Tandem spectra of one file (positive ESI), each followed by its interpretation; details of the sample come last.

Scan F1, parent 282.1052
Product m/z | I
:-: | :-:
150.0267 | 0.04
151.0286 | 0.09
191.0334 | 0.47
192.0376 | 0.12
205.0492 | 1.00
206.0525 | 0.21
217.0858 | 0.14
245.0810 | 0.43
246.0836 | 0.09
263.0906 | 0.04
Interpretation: Likely formula C14H16O6 ([M+H]+, ion C14H17O6+). The selected precursor is its M+1 isotope peak. RT 7.7 min.

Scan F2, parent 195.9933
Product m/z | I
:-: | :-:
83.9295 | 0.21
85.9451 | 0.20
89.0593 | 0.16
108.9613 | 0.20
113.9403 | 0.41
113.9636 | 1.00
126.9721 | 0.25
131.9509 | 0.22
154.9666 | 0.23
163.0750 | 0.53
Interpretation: Reads as inorganic or metal-containing ion. RT 7.7 min.

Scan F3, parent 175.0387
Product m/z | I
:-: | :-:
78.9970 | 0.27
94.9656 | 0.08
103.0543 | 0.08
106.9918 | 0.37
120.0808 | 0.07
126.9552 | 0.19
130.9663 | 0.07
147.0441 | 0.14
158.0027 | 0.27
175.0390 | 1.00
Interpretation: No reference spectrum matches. No confident formula. Precursor loses CO to 147.0441. By mass alone: 103.0543 C8H7+. RT 7.8 min.

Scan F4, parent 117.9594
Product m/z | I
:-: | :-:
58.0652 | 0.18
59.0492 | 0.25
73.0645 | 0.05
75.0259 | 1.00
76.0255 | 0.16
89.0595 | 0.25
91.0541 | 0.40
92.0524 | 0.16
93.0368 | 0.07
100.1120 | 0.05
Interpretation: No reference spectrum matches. No confident formula. RT 8.1 min.

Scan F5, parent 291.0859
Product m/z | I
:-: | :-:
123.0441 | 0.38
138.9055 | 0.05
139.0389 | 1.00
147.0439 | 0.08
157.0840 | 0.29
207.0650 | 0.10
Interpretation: Likely epicatechin, Oc1cc(O)c2c(c1)OC(c1ccc(O)c(O)c1)C(O)C2 (C15H14O6, [M+H]+). RT 8.3 min.
Annotated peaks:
  123.0441 C7H7O2+
  139.0389 C7H7O3+
  147.0439 C9H7O2+
  207.0650 C11H11O4+ (loss of C4H4O2)
Chance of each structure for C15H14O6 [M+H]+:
  epicatechin, Oc1cc(O)c2c(c1)OC(c1ccc(O)c(O)c1)C(O)C2, p=81%
  something else, p=19%

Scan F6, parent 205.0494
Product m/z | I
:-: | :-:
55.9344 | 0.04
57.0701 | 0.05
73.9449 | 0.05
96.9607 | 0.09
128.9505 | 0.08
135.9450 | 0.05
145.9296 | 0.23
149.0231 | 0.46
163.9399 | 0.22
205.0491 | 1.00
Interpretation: Tentative composition C11H9O4+. RT 8.5 min.

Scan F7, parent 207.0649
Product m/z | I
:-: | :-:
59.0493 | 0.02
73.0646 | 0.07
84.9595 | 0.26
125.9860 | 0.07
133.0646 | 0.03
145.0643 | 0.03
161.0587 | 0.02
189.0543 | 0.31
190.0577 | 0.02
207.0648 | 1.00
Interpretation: Ion formula C11H11O4+; adduct and structure open. RT 8.6 min.

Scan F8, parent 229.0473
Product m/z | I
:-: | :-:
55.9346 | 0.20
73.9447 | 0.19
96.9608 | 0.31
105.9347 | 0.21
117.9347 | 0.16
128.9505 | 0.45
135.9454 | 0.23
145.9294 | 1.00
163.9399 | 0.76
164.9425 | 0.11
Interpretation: Ion formula C11H10NaO4+; adduct and structure open. This ion alone may not settle the call. Some main peaks are unassigned, so the spectrum may be mixed. RT 8.6 min.

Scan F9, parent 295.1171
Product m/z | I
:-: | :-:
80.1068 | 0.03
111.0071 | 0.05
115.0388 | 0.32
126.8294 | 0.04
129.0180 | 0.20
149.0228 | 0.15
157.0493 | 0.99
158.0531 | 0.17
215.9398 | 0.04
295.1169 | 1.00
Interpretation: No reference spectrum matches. Tentative formulas, best first: C15H19O6+ 0.88. The first would be C15H18O6 as [M+H]+. Under C15H19O6+: fragments: 157.0493 C7H9O4+, 149.0228 C8H5O3+, 129.0180 C5H5O4+, 115.0388 C5H7O3+, 111.0071 C5H3O3+. RT 8.7 min.

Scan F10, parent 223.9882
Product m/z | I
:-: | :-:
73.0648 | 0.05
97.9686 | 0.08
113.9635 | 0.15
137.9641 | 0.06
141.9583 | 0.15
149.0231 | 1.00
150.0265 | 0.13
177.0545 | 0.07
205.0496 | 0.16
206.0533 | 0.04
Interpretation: Reads as inorganic or metal-containing ion. RT 8.7 min.

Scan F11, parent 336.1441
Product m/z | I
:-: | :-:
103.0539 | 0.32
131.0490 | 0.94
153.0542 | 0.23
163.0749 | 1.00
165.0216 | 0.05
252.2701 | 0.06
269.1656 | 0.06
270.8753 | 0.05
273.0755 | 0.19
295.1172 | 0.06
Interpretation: Tentative composition C17H22NO6+. RT 8.8 min.
Annotated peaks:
  103.0539 C8H7+
  131.0490 C9H7O+
  153.0542 C8H9O3+
  163.0749 C10H11O2+
  273.0755 C15H13O5+ (loss of C2H9NO)
  295.1172 C15H19O6+ (loss of C2H3N)

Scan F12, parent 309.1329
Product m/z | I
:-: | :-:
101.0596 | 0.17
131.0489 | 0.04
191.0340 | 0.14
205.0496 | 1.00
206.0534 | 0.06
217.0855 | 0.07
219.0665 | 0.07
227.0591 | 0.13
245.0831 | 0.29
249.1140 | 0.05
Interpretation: Likely formula C16H20O6 ([M+H]+, ion C16H21O6+). Likely class: Coumarins and derivatives. RT 9.6 min.
Annotated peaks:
  101.0596 C5H9O2+
  191.0340 C10H7O4+
  205.0496 C11H9O4+
  217.0855 C13H13O3+ (loss of C3H8O3)
Chance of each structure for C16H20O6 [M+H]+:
  Toddalolactone, COc1cc2oc(=O)ccc2c(OC)c1CC(O)C(C)(C)O, p=16%
  something else, p=84%

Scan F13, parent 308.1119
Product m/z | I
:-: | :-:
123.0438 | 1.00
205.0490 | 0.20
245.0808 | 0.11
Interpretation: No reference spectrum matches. Tentative formulas, best first: C15H18NO6+ 0.80. The first would be C15H17NO6 as [M+H]+. Under C15H18NO6+: assigned ions: 245.0808 C14H13O4+, 205.0490 C11H9O4+, 123.0438 C7H7O2+. RT 9.7 min.

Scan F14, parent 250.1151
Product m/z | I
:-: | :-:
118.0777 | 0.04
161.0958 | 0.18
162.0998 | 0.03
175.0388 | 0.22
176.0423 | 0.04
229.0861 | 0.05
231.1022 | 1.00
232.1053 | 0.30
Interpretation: Tentative composition C14H17O4+. The selected precursor is its M+1 isotope peak. RT 9.7 min.

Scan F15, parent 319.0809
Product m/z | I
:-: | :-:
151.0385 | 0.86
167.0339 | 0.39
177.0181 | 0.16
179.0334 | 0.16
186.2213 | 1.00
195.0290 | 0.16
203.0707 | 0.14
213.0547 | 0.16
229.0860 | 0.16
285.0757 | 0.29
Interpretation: Tentative composition C16H15O7+. RT 9.7 min.
Annotated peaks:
  151.0385 C8H7O3+
  167.0339 C8H7O4+
  177.0181 C9H5O4+
  179.0334 C9H7O4+
  195.0290 C9H7O5+
  203.0707 C12H11O3+
  213.0547 C13H9O3+
  229.0860 C14H13O3+ (loss of C2H2O4)
Chance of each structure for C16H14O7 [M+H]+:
  SEK-4b, Cc1cc(O)cc2c1C(=O)CC(O)(Cc1cc(O)cc(=O)o1)O2, p=13%
  Demethylsulochrin, COc1cc(O)cc(C(=O)O)c1C(=O)c1c(O)cc(C)cc1O, p=5%
  COc1cc(C(=O)Cc2cccc(O)c2C(=O)O)cc(O)c1O, p=4%
  Octoketide 4b, Cc1cc(O)cc2c1C(=O)CC(O)(Cc1cc(=O)cc(O)o1)O2, p=3%
  something else, p=75%

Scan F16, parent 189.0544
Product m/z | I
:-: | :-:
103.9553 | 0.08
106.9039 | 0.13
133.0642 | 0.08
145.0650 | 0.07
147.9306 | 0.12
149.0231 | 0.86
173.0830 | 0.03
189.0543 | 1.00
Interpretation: Likely formula C11H8O3 ([M+H]+, ion C11H9O3+). RT 9.8 min.
Annotated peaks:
  133.0642 C9H9O+ (loss of C2O2)
  145.0650 C10H9O+ (loss of CO2)
  149.0231 C8H5O3+ (loss of C3H4)
  189.0543 C11H9O3+ (precursor)
Chance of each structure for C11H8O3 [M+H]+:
  1-methyl-3aH-furo[2,3-b][1]benzofuran-2-one, CC1=C2c3ccccc3OC2OC1=O, p=4%
  1-(1,3-benzodioxol-5-yl)but-2-yn-1-one, CC#CC(=O)c1ccc2c(c1)OCO2, p=4%
  4-but-2-ynoylbenzoic acid, CC#CC(=O)c1ccc(C(=O)O)cc1, p=4%
  something else, p=88%

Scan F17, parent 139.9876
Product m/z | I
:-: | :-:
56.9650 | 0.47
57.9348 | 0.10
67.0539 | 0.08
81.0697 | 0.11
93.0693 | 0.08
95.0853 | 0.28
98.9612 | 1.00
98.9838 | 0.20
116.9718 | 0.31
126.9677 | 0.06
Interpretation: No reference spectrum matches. No confident formula. RT 9.8 min.

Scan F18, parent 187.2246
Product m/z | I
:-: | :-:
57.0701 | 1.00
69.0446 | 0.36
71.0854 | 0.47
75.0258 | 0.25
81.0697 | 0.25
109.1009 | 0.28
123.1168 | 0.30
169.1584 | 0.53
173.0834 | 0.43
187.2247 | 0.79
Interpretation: Ion formula C12H28N+; adduct and structure open. The selected precursor is its M+1 isotope peak. RT 9.8 min.

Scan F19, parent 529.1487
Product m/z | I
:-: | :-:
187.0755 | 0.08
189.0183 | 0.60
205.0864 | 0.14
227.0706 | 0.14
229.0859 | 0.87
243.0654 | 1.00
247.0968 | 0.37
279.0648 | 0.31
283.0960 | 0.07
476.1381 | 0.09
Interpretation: Tentative composition C30H25O9+. This ion alone may not settle the call. RT 9.9 min.
Annotated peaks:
  187.0755 C12H11O2+
  205.0864 C12H13O3+
  227.0706 C14H11O3+
  229.0859 C14H13O3+
  243.0654 C14H11O4+
  247.0968 C14H15O4+
  279.0648 C17H11O4+
  283.0960 C17H15O4+

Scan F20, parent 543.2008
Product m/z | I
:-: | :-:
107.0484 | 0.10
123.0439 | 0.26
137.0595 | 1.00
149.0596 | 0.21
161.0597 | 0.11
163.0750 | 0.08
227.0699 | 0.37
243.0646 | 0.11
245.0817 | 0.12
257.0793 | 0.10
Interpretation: Likely formula C32H30O8 ([M+H]+, ion C32H31O8+). RT 10.0 min.
Annotated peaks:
  107.0484 C7H7O+
  123.0439 C7H7O2+
  137.0595 C8H9O2+
  149.0596 C9H9O2+
  161.0597 C10H9O2+
  163.0750 C10H11O2+
  227.0699 C14H11O3+
  243.0646 C14H11O4+

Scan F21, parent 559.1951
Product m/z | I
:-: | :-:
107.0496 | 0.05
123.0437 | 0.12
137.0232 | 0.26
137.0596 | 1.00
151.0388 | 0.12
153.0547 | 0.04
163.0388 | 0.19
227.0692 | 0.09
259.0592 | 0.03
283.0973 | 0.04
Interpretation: Tentative composition C32H31O9+. RT 10.1 min.
Annotated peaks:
  107.0496 C7H7O+
  123.0437 C7H7O2+
  137.0232 C7H5O3+
  137.0596 C8H9O2+
  151.0388 C8H7O3+
  153.0547 C8H9O3+
  163.0388 C9H7O3+
  227.0692 C14H11O3+

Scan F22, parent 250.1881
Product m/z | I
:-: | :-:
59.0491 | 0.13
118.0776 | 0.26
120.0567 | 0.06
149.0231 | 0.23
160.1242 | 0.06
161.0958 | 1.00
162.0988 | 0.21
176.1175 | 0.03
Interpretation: Likely formula C16H24O2 ([M+H]+, ion C16H25O2+). The selected precursor is its M+1 isotope peak. RT 10.1 min.

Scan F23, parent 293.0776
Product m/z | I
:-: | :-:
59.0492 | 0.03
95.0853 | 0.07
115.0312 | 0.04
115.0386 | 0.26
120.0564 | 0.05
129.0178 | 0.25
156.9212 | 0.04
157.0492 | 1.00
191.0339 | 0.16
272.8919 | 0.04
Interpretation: Tentative composition C16H14NaO4+. This ion alone may not settle the call. RT 10.2 min.
Annotated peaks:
  115.0386 C5H7O3+
  129.0178 C5H5O4+
  157.0492 C7H9O4+
  191.0339 C10H7O4+

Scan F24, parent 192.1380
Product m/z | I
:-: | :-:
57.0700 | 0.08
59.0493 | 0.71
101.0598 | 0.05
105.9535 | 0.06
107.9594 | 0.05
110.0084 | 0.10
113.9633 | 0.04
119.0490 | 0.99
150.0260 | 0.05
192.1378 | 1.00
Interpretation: Ion formula C12H18NO+; adduct and structure open. This scan alone may not settle the call. RT 10.2 min.
Annotated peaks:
  57.0700 C4H9+
  59.0493 C3H7O+
  119.0490 C8H7O+ (loss of C4H11N)
  192.1378 C12H18NO+ (precursor)

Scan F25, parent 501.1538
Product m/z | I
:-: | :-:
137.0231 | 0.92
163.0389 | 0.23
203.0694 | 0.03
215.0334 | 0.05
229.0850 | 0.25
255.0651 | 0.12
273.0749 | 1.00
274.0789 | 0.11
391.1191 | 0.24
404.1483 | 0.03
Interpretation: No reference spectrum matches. Tentative formulas, best first: C21H29N2O10S+ 0.09. RT 10.3 min.

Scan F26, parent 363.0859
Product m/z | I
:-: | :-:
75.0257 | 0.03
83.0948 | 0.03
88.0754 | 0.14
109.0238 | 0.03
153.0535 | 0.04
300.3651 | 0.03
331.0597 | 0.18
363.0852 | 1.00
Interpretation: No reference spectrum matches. No confident formula. Precursor loses CH4O to 331.0597. By mass alone: 88.0754 C4H10NO+. RT 10.3 min.

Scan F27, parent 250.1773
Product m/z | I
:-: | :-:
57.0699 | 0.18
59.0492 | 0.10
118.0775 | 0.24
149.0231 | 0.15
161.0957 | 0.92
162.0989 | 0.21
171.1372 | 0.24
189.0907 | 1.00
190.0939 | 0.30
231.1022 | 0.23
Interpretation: Ion formula C13H25NNaO2+; adduct and structure open. This ion alone may not settle the call. Some main peaks are unassigned, so the spectrum may be mixed. RT 10.3 min.

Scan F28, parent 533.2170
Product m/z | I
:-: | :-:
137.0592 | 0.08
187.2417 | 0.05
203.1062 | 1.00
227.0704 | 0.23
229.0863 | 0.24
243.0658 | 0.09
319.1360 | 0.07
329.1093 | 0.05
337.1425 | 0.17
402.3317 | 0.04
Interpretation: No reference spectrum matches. Tentative formulas, best first: C26H38NaO8S+ 0.13. RT 10.3 min.

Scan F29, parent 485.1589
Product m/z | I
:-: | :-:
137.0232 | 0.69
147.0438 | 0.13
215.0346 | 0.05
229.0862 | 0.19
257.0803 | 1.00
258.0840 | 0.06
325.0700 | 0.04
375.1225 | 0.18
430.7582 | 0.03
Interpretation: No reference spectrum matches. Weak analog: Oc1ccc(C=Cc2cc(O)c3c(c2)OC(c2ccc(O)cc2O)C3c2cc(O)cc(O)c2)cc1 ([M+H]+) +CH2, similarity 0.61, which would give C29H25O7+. No confident formula. RT 10.4 min.

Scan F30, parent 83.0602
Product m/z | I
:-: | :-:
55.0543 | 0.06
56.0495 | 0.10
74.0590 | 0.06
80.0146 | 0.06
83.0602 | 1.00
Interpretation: Likely formula C4H6N2 ([M+H]+, ion C4H7N2+). RT 10.6 min.

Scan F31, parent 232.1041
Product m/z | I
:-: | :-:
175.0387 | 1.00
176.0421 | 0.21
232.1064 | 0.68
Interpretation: Likely formula C14H14O3 ([M+H]+, ion C14H15O3+). The selected precursor is its M+1 isotope peak. RT 10.6 min.

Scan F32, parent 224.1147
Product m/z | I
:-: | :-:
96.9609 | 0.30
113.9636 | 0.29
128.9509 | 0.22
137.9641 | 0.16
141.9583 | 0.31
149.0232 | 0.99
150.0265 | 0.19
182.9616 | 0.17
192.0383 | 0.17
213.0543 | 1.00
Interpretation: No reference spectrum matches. No confident formula. RT 10.7 min.

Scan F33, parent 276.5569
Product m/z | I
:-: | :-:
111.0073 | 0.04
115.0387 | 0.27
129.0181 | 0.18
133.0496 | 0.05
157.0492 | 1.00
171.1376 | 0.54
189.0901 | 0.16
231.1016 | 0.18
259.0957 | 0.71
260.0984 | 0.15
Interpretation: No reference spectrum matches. No confident formula. RT 10.7 min.

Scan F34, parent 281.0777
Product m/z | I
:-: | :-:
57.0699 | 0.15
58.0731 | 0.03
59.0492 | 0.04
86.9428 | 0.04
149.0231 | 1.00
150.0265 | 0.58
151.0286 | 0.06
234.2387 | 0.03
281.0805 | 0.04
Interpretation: Tentative composition C15H14NaO4+. This ion alone may not settle the call. RT 10.7 min.
Annotated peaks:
  57.0699 C4H9+
  149.0231 C8H5O3+
  281.0805 C15H14NaO4+ (precursor)

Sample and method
The study covers: Aspergillaceae sp., Meruliaceae sp.
Mass spectrometer: Q Exactive Plus
Extract: ethanol swab extract
Method: reverse phase LC-MS/MS, Q Exactive Plus
Material: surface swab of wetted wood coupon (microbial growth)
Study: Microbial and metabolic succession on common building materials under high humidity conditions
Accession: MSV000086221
